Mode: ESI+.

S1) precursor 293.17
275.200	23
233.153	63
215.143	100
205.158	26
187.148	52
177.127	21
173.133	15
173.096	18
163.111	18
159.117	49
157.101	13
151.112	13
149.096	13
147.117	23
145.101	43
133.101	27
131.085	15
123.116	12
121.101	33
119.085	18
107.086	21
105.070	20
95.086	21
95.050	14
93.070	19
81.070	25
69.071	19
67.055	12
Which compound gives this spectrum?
By mass alone: 173.133 C13H17+, 159.117 C12H15+, 157.101 C12H13+, 151.112 C10H15O+, 145.101 C11H13+, 133.101 C10H13+, 131.085 C10H11+, 123.116 C9H15+, 121.101 C9H13+, 119.085 C9H11+, 107.086 C8H11+, 105.070 C8H9+, 95.086 C7H11+, 95.050 C6H7O+, 93.070 C7H9+, 81.070 C6H9+, 69.071 C5H9+, 67.055 C5H7+. tR 308 s.

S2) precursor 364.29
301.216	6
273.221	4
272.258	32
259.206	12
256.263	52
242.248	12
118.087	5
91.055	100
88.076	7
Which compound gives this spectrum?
By mass alone: 91.055 C7H7+, 88.076 C4H10NO+. Possible markers: 91.055 (benzyl or tropylium). tR 304 s.

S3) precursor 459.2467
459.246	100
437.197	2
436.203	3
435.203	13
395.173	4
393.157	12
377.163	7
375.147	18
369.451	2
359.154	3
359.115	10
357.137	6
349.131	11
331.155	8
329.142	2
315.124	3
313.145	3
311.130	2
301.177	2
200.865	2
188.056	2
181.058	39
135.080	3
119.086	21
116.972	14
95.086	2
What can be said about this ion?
By mass alone: 119.086 C9H11+, 95.086 C7H11+. tR 295 s.

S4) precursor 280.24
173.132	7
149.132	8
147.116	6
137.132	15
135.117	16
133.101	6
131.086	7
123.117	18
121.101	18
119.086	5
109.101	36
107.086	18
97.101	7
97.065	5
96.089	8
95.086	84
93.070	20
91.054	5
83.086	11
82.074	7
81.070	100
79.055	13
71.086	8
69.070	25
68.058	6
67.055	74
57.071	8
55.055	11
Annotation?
By mass alone: 149.132 C11H17+, 147.116 C11H15+, 137.132 C10H17+, 135.117 C10H15+, 133.101 C10H13+, 123.117 C9H15+, 121.101 C9H13+, 119.086 C9H11+, 109.101 C8H13+, 107.086 C8H11+, 97.101 C7H13+, 97.065 C6H9O+, 95.086 C7H11+, 93.070 C7H9+, 83.086 C6H11+, 81.070 C6H9+, 79.055 C6H7+, 71.086 C5H11+, 69.070 C5H9+, 67.055 C5H7+, 57.071 C4H9+, 55.055 C4H7+. tR 298 s.

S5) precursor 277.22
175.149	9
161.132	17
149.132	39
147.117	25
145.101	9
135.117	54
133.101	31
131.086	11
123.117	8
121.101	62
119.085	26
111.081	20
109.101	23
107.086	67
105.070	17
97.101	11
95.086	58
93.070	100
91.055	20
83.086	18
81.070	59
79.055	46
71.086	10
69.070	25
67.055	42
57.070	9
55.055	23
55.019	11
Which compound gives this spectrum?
By mass alone: 71.086 C5H11+, 69.070 C5H9+, 67.055 C5H7+, 57.070 C4H9+, 55.055 C4H7+, 55.019 C3H3O+. tR 307 s.

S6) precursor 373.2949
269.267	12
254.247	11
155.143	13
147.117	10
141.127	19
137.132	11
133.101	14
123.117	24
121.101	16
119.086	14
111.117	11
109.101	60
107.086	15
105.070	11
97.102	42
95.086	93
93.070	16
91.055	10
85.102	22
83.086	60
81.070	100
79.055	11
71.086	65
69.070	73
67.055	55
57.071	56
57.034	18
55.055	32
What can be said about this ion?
By mass alone: 147.117 C11H15+, 137.132 C10H17+, 133.101 C10H13+, 123.117 C9H15+, 121.101 C9H13+, 119.086 C9H11+, 111.117 C8H15+, 109.101 C8H13+, 107.086 C8H11+, 105.070 C8H9+, 97.102 C7H13+, 95.086 C7H11+, 93.070 C7H9+, 91.055 C7H7+, 85.102 C6H13+, 83.086 C6H11+, 81.070 C6H9+, 79.055 C6H7+, 71.086 C5H11+, 69.070 C5H9+, 67.055 C5H7+, 57.071 C4H9+, 57.034 C3H5O+, 55.055 C4H7+. tR 301 s.

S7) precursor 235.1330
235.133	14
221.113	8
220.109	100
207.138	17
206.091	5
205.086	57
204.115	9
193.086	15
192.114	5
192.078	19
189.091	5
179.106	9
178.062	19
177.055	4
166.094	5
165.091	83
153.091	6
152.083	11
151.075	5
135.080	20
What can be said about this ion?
By mass alone: 135.080 C9H11O+. tR 304 s.

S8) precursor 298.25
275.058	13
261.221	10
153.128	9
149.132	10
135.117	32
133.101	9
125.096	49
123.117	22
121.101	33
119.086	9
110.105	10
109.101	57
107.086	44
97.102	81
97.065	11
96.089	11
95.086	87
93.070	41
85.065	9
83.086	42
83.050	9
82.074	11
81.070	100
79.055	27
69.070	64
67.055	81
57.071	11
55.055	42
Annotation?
By mass alone: 153.128 C10H17O+, 149.132 C11H17+, 135.117 C10H15+, 133.101 C10H13+, 125.096 C8H13O+, 123.117 C9H15+, 121.101 C9H13+, 119.086 C9H11+, 109.101 C8H13+, 107.086 C8H11+, 97.102 C7H13+, 97.065 C6H9O+, 95.086 C7H11+, 93.070 C7H9+, 85.065 C5H9O+, 83.086 C6H11+, 83.050 C5H7O+, 81.070 C6H9+, 79.055 C6H7+, 69.070 C5H9+, 67.055 C5H7+, 57.071 C4H9+, 55.055 C4H7+. tR 298 s.

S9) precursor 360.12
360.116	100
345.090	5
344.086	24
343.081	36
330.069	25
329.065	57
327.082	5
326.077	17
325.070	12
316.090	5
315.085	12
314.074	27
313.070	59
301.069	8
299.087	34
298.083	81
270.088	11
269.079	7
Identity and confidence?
Unassigned. tR 301 s.

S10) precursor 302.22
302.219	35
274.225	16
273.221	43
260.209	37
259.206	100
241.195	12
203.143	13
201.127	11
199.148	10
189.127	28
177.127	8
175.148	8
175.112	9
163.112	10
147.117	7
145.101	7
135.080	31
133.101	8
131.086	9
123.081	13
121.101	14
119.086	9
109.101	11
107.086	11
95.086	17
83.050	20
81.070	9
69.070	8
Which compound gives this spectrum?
Tentative composition C20H29O2+. The selected precursor is its M+1 isotope peak. Confidence 0.86. tR 303 s.

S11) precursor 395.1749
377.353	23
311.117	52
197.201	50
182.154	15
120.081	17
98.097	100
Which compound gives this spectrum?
By mass alone: 120.081 C8H10N+, 98.097 C6H12N+. Possible markers: 120.081 (phenylalanine immonium). tR 299 s.

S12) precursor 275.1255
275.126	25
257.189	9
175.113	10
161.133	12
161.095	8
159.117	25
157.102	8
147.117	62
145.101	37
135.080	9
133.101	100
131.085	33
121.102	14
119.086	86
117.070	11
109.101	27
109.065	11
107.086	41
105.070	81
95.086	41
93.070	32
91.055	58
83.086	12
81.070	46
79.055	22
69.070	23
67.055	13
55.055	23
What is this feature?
By mass alone: 161.133 C12H17+, 159.117 C12H15+, 147.117 C11H15+, 145.101 C11H13+, 133.101 C10H13+, 131.085 C10H11+, 121.102 C9H13+, 119.086 C9H11+, 117.070 C9H9+, 109.101 C8H13+, 109.065 C7H9O+, 107.086 C8H11+, 105.070 C8H9+, 95.086 C7H11+, 93.070 C7H9+, 91.055 C7H7+, 83.086 C6H11+, 81.070 C6H9+, 79.055 C6H7+, 69.070 C5H9+, 67.055 C5H7+, 55.055 C4H7+. Possible markers: 91.055 (benzyl or tropylium). tR 304 s.

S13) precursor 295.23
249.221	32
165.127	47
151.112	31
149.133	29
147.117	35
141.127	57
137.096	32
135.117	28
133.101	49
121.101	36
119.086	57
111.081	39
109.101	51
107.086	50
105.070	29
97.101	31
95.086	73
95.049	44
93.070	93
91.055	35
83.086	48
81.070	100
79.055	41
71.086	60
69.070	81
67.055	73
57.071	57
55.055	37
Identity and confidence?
By mass alone: 95.086 C7H11+, 95.049 C6H7O+, 93.070 C7H9+, 91.055 C7H7+, 83.086 C6H11+, 81.070 C6H9+, 79.055 C6H7+, 71.086 C5H11+, 69.070 C5H9+, 67.055 C5H7+, 57.071 C4H9+, 55.055 C4H7+. Possible markers: 91.055 (benzyl or tropylium). tR 307 s.

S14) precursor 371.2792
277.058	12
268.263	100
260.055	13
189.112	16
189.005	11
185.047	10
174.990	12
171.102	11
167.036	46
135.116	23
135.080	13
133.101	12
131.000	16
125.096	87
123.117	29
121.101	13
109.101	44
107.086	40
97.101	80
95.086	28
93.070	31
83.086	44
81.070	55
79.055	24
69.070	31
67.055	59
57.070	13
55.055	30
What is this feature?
By mass alone: 135.116 C10H15+, 133.101 C10H13+, 125.096 C8H13O+, 123.117 C9H15+, 121.101 C9H13+, 109.101 C8H13+, 107.086 C8H11+, 97.101 C7H13+, 95.086 C7H11+, 93.070 C7H9+, 83.086 C6H11+, 81.070 C6H9+, 79.055 C6H7+, 69.070 C5H9+, 67.055 C5H7+, 57.070 C4H9+, 55.055 C4H7+. tR 299 s.

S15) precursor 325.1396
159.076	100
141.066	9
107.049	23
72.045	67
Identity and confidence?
By mass alone: 159.076 C6H11N2O3+, 141.066 C6H9N2O2+, 107.049 C7H7O+, 72.045 C3H6NO+. tR 295 s.

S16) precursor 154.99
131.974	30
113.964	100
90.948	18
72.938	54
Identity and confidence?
Likely inorganic or metal-containing ion. Confidence 0.80. tR 295 s.

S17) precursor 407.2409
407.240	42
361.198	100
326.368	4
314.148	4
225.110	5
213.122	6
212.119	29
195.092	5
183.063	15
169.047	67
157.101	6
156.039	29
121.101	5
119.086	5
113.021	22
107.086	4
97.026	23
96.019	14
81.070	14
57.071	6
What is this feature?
By mass alone: 157.101 C12H13+, 121.101 C9H13+, 81.070 C6H9+, 57.071 C4H9+. tR 305 s.

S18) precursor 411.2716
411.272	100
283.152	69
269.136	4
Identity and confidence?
Unknown. tR 298 s.

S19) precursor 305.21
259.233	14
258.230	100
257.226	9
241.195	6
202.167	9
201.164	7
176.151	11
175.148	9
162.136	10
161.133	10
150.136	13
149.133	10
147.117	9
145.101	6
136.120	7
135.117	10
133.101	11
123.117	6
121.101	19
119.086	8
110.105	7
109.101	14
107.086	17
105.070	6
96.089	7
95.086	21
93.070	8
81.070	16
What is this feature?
By mass alone: 161.133 C12H17+, 149.133 C11H17+, 147.117 C11H15+, 145.101 C11H13+, 135.117 C10H15+, 133.101 C10H13+, 123.117 C9H15+, 121.101 C9H13+, 119.086 C9H11+, 109.101 C8H13+, 107.086 C8H11+, 105.070 C8H9+, 95.086 C7H11+, 93.070 C7H9+, 81.070 C6H9+. tR 295 s.

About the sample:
Source: Euphorbiaceae
MS platform: Q-Exactive Plus
Preparation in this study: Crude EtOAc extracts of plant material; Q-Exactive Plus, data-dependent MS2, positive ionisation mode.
Material: plant crude extract
Method: Q-Exactive Plus, ddMS2, positive mode
Setting: New Caledonia
Extract: ethyl acetate
Dataset: New Caledonian Euphorbiaceae part1
